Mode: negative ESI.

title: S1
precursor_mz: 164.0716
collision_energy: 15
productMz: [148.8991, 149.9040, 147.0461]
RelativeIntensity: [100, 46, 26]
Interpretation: The ion is C9H10NO2-. This scan alone may not settle the call. Much of the strong signal is not assigned to this ion. Observed at 3.2 min.

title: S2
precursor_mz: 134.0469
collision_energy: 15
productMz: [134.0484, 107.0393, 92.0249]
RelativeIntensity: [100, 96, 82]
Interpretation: The ion is C5H4N5-. This scan alone may not settle the call. Observed at 3.2 min.

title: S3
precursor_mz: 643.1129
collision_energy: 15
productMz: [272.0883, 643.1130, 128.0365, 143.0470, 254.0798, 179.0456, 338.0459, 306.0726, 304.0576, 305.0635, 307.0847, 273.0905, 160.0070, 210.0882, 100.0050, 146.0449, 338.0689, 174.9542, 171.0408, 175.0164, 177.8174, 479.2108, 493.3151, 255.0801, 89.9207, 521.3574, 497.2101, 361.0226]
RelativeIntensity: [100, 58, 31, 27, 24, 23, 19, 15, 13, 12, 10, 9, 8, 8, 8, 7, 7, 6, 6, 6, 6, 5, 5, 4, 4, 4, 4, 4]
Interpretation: No annotation. Observed at 3.3 min.

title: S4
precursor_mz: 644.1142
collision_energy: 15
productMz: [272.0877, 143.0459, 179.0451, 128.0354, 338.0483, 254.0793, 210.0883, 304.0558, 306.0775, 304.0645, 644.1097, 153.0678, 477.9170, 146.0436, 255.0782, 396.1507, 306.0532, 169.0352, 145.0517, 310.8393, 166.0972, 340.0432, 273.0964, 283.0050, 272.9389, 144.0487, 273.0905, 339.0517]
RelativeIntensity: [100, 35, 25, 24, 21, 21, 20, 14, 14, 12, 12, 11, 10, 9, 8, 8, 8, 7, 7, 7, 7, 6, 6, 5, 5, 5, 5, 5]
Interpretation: Unknown. Observed at 3.3 min.

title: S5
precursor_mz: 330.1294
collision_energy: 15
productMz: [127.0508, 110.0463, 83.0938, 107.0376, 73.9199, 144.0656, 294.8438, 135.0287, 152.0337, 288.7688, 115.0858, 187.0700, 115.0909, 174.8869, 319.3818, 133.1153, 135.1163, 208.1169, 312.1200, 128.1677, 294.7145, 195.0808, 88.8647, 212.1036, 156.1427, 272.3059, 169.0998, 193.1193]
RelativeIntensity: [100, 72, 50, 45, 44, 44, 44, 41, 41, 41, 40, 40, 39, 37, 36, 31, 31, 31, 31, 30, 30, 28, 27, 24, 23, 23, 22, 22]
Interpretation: Losses from the precursor: H2O to 312.1200, C8H13NO5 to 127.0508. Observed at 3.4 min.

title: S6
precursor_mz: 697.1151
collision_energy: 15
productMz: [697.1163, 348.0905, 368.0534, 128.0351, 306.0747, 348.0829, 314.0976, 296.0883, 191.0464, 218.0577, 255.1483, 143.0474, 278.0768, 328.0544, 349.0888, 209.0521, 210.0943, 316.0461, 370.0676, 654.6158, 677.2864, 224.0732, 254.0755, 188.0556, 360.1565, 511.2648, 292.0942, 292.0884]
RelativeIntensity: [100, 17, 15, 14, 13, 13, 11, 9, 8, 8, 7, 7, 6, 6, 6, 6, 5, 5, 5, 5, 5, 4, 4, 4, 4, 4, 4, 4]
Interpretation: Unknown. Observed at 3.4 min.

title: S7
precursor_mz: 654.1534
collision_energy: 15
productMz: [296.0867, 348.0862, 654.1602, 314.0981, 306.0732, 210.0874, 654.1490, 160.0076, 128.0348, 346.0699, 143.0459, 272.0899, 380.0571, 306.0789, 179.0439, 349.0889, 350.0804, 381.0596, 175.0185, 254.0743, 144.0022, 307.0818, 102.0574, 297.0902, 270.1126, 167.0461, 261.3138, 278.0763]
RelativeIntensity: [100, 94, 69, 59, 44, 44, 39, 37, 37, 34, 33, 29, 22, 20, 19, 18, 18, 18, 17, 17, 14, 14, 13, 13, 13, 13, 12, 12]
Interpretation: Formula candidates: C34H28N3O9S-, score 0.09. Observed at 3.5 min.

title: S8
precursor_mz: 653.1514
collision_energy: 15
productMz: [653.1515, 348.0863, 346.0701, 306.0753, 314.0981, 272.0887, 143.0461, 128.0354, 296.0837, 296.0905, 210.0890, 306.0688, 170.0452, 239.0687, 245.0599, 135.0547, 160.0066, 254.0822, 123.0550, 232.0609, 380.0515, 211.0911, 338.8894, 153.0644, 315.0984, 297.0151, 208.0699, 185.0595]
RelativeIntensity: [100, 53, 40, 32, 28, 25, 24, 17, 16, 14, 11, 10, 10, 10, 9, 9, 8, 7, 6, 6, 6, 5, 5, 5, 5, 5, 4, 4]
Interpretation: Not annotated. Observed at 3.5 min.

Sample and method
Acquired on: Waters SYNAPT G2-S
